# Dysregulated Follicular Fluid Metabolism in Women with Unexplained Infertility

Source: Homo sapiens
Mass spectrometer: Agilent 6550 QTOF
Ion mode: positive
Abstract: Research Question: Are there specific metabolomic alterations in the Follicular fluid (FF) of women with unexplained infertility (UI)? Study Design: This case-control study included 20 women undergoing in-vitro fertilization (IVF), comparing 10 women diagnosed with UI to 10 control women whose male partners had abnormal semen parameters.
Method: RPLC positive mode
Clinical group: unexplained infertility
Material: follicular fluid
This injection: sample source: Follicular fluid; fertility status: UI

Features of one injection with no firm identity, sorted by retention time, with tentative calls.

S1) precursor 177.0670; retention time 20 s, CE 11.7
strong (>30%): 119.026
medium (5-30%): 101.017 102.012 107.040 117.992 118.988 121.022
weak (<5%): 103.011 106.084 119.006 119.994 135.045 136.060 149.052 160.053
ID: Ranked ion formulas (unconfirmed): C6H13N2O2S+, score 0.39. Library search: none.

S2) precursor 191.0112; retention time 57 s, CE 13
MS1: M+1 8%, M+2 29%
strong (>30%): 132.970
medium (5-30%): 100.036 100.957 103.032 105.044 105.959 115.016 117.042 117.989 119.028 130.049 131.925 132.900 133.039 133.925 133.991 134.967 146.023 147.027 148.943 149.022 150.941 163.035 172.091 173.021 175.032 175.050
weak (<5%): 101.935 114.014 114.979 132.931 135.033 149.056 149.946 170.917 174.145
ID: Reads as inorganic or metal-containing ion. A better scan would help confirm this.

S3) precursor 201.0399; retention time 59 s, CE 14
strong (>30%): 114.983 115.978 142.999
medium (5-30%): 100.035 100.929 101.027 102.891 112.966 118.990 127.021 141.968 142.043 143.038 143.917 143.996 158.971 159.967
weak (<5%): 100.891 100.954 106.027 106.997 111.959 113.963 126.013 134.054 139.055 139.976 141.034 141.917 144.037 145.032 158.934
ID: Reads as metal adduct ion.

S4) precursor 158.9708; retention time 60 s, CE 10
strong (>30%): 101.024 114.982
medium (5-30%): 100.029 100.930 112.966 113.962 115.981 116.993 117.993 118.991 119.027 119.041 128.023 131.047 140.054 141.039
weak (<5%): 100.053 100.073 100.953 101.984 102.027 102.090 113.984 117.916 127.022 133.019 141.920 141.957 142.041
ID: Mass differences fit CO2 to 114.982, CH2O2 to 112.966. No formula scored well. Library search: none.

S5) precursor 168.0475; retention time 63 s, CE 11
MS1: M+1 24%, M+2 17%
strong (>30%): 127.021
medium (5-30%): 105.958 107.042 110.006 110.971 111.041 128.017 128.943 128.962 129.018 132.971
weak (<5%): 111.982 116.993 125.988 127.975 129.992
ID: Probably not a sample metabolite as such: magnesium adduct ion, MgC4H8N4O2+.

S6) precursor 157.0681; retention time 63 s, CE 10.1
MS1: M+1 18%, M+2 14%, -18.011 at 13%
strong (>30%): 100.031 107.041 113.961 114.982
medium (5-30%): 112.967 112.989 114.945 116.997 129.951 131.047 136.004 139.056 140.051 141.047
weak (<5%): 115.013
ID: Ion formula probably C7H10NO3+. The selected precursor is its M+1 isotope peak.

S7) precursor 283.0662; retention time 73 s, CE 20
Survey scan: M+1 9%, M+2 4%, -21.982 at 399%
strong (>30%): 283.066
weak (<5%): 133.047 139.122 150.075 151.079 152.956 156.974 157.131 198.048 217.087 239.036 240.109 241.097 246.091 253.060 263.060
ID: Mass differences fit HF to 263.060. No formula scored well. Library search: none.

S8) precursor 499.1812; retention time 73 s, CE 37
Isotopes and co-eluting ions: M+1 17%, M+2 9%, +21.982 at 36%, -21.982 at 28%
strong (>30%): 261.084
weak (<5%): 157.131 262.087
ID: Ion formula probably C16H36N4NaO8S2+.

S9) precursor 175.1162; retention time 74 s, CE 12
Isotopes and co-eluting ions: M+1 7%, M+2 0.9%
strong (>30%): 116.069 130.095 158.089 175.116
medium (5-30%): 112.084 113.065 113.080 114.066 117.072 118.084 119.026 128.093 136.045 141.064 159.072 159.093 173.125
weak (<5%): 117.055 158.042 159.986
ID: Mass differences fit NH3 to 158.089, CH3NO to 130.095. No formula scored well. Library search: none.

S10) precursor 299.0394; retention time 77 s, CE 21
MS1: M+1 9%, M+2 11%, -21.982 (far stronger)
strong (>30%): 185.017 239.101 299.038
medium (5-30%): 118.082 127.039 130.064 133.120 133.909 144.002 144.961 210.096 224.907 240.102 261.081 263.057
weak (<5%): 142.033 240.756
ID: Low-mass fragments fit 127.039 C6H7O3+. No formula scored well. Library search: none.

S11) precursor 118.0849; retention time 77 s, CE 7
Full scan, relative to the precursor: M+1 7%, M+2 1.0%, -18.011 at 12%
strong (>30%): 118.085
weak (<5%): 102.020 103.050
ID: Composition C5H12NO2+; not identified further. A better scan would help confirm this.

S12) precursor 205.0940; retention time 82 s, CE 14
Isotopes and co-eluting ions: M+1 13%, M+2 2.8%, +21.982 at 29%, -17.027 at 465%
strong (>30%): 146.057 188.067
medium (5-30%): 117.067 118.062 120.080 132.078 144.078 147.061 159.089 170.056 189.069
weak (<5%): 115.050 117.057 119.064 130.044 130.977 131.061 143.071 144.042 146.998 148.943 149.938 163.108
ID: Mass differences fit NH3 to 188.067, H2O + NH3 to 170.056, CH2O2 to 159.089. Low-mass fragments fit 120.080 C8H10N+. No formula scored well. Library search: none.

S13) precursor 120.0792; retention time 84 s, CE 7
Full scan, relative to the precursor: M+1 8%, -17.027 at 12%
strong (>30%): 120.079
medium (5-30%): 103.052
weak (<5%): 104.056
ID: Composition C8H10N+; not identified further. A better scan would help confirm this.

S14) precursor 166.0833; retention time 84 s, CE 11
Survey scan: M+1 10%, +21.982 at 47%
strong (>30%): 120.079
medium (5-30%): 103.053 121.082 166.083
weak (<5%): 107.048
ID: Mass differences fit CH2O2 to 120.079. Low-mass fragments fit 103.053 C8H7+. No formula scored well. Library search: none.

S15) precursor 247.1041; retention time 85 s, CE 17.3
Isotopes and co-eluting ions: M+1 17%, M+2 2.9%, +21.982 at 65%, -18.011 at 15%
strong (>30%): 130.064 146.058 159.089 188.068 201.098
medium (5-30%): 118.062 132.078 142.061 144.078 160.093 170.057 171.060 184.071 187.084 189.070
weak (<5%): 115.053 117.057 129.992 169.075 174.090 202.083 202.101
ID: Mass differences fit CH2O2 to 201.098, C5H7NO3 to 118.062. No formula scored well. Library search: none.

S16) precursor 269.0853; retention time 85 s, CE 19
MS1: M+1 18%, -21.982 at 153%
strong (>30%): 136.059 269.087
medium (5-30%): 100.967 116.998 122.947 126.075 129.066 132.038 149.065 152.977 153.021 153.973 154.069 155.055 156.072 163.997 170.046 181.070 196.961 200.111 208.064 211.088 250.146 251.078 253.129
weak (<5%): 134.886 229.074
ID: C10H13N4O5+; most likely C10H12N4O5 as [M+H]+. No structure assigned.
